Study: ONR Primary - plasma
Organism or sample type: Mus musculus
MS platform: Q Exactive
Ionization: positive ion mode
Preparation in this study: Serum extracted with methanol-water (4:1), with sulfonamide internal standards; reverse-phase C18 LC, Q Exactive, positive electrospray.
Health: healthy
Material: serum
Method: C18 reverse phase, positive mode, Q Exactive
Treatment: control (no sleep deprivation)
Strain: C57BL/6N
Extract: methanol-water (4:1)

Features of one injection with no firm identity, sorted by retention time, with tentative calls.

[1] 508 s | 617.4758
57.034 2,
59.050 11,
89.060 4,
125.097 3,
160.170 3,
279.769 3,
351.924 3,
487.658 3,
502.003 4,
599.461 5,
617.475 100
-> Low-mass fragments fit 125.097 C8H13O+, 89.060 C4H9O2+, 59.050 C3H7O+, 57.034 C3H5O+.

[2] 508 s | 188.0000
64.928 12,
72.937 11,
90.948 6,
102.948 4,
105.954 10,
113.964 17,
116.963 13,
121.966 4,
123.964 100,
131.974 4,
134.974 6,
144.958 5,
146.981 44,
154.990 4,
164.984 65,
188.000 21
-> Reads as inorganic or metal-containing ion. (p = 0.80)

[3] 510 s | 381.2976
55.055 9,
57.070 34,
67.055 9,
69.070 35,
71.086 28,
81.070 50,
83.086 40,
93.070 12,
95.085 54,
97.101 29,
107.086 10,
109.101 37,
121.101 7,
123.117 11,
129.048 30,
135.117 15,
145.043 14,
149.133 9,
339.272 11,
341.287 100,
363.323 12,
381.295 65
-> Low-mass fragments fit 149.133 C11H17+, 135.117 C10H15+, 123.117 C9H15+, 121.101 C9H13+, 109.101 C8H13+, 107.086 C8H11+, 97.101 C7H13+, 95.085 C7H11+, 93.070 C7H9+, 83.086 C6H11+, 81.070 C6H9+, 71.086 C5H11+, 69.070 C5H9+, 67.055 C5H7+, 57.070 C4H9+, 55.055 C4H7+.

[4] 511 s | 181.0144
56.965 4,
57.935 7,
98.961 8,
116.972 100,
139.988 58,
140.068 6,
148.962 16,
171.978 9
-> Reads as inorganic or metal-containing ion. (p = 0.80)

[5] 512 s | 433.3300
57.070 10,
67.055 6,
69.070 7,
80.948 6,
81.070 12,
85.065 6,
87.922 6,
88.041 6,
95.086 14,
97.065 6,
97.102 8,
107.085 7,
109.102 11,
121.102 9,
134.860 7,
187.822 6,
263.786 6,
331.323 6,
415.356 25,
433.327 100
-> Ion formula probably C25H46NaO4+. This ion alone may not settle the call. (p = 0.79).
Assigned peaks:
57.070 C4H9+
67.055 C5H7+
69.070 C5H9+
81.070 C6H9+
85.065 C5H9O+
95.086 C7H11+
97.065 C6H9O+
97.102 C7H13+
107.085 C8H11+
109.102 C8H13+
121.102 C9H13+
433.327 precursor

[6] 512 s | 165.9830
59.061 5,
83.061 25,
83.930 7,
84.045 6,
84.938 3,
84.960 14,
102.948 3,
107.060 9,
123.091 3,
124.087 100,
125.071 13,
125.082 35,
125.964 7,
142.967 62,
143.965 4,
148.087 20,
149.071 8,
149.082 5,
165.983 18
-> Not annotated.

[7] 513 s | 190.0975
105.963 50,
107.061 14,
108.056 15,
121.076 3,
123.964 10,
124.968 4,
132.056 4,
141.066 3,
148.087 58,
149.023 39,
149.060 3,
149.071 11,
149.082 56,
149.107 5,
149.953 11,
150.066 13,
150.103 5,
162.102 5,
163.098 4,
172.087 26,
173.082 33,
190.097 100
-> Ion formula probably C10H12N3O+.

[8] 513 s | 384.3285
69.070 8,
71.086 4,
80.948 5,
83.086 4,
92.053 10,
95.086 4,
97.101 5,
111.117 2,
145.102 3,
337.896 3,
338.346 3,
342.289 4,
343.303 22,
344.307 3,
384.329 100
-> Low-mass fragments fit 145.102 C11H13+, 111.117 C8H15+, 97.101 C7H13+, 95.086 C7H11+, 83.086 C6H11+, 71.086 C5H11+, 69.070 C5H9+. Tentative formulas, best first: C23H46NOS+ 0.29.

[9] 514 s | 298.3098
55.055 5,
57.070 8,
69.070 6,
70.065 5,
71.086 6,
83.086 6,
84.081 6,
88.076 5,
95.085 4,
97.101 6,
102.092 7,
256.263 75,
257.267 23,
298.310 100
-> Likely formula C19H39NO ([M+H]+, ion C19H40NO+). (p = 0.86).
Assigned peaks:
55.055 C4H7+
57.070 C4H9+
69.070 C5H9+
70.065 C4H8N+
71.086 C5H11+
83.086 C6H11+
84.081 C5H10N+
88.076 C4H10NO+
95.085 C7H11+
97.101 C7H13+
102.092 C5H12NO+
256.263 C16H34NO+
298.310 precursor

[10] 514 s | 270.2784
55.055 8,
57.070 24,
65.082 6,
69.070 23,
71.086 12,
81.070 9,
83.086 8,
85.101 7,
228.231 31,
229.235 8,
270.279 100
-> Likely formula C17H35NO ([M+H]+, ion C17H36NO+). (p = 0.83).
Assigned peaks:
55.055 C4H7+
57.070 C4H9+
69.070 C5H9+
71.086 C5H11+
81.070 C6H9+
83.086 C6H11+
85.101 C6H13+
228.231 C14H30NO+
270.279 precursor

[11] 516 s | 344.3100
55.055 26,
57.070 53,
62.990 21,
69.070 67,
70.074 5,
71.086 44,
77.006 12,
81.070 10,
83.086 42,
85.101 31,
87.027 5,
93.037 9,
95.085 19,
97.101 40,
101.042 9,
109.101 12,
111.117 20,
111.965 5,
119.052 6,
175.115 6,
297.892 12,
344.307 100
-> Low-mass fragments fit 111.117 C8H15+, 109.101 C8H13+, 97.101 C7H13+, 95.085 C7H11+, 85.101 C6H13+, 83.086 C6H11+, 81.070 C6H9+, 71.086 C5H11+, 69.070 C5H9+, 57.070 C4H9+, 55.055 C4H7+.

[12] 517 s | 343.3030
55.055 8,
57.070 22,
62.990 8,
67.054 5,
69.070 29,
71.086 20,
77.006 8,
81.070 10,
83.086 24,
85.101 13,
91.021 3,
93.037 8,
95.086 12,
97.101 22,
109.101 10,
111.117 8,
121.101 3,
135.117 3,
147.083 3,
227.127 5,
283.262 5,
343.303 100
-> Low-mass fragments fit 135.117 C10H15+, 121.101 C9H13+, 111.117 C8H15+, 109.101 C8H13+, 97.101 C7H13+, 95.086 C7H11+, 85.101 C6H13+, 83.086 C6H11+, 81.070 C6H9+, 71.086 C5H11+, 69.070 C5H9+, 67.054 C5H7+, 57.070 C4H9+, 55.055 C4H7+. Tentative formulas, best first: C21H43OS+ 0.10.

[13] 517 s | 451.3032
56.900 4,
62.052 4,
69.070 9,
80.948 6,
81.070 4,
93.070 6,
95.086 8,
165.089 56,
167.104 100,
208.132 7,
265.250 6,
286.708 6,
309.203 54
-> Low-mass fragments fit 95.086 C7H11+, 93.070 C7H9+, 69.070 C5H9+. Tentative formulas, best first: C24H44NaO6+ 0.20.

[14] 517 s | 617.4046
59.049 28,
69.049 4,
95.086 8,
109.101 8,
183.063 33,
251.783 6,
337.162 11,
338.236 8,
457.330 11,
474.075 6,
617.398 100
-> Low-mass fragments fit 109.101 C8H13+, 95.086 C7H11+, 59.049 C3H7O+.

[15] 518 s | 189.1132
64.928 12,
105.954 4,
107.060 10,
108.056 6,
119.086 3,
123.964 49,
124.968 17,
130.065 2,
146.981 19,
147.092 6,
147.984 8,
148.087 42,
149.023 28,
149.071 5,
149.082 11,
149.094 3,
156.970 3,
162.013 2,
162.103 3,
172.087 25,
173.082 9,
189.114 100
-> The ion is C10H13N4+. Possibly formed in the source.
